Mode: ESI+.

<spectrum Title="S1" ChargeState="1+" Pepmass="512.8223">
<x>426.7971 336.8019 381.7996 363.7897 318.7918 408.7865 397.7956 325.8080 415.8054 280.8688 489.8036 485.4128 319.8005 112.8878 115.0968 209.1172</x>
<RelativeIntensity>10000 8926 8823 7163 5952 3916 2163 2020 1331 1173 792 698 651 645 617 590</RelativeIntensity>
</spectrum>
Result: Reads as inorganic or metal-containing ion. It comes off at 11.4 min.

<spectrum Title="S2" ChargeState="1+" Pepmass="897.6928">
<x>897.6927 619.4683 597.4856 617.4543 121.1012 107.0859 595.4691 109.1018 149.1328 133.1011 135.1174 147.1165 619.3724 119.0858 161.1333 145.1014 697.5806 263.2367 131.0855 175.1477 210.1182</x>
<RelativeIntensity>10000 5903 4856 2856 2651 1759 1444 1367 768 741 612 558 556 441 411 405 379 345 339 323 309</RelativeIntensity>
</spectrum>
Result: Small ions: 149.1328 C11H17+, 147.1165 C11H15+, 145.1014 C11H13+, 135.1174 C10H15+, 133.1011 C10H13+, 119.0858 C9H11+, 109.1018 C8H13+, 107.0859 C8H11+. It comes off at 11.4 min.

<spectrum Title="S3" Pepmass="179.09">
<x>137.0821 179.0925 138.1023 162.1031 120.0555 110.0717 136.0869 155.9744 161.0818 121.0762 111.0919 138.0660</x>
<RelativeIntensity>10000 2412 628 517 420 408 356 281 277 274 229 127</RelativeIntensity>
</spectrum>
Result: Small ions: 137.0821 C6H9N4+. It comes off at 11.4 min.

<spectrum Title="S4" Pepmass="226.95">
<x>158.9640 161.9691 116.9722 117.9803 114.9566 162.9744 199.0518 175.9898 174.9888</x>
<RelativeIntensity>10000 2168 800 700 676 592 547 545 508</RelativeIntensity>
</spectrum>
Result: Reads as inorganic or metal-containing ion. It comes off at 11.5 min.

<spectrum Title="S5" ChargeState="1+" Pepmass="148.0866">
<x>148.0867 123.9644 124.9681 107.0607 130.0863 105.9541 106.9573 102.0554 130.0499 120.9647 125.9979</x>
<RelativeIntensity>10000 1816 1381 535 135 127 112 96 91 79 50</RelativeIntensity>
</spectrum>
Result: Small ions: 107.0607 C6H7N2+, 102.0554 C4H8NO2+. It comes off at 11.5 min.

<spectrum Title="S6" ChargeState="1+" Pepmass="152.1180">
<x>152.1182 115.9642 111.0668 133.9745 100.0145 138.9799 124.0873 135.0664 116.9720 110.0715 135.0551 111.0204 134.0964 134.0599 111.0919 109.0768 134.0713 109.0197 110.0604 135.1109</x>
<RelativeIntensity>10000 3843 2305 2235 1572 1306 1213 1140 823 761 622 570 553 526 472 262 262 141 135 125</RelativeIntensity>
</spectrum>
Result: Small ions: 111.0919 C6H11N2+. It comes off at 11.5 min.

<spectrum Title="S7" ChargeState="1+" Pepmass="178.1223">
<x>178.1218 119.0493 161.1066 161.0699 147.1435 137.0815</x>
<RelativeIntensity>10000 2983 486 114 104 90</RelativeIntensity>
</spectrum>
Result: No confident match or formula. It comes off at 11.5 min.

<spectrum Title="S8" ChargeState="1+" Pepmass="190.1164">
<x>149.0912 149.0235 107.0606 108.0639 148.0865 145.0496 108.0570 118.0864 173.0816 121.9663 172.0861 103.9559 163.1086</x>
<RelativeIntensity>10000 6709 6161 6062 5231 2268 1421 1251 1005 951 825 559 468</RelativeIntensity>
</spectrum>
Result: Ion formula C10H13N4+; adduct and structure open. The selected precursor is its M+1 isotope peak. It comes off at 11.5 min.

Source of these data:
Listed for the study as a whole: Homo sapiens, Felis catus
MS platform: qExactive
Study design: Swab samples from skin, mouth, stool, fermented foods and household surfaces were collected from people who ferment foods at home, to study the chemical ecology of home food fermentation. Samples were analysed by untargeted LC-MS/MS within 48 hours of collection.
Extract: 70% methanol swab extract
Method: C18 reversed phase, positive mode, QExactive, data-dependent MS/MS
Title: Fermentation Festival Samples GNPS
Accession: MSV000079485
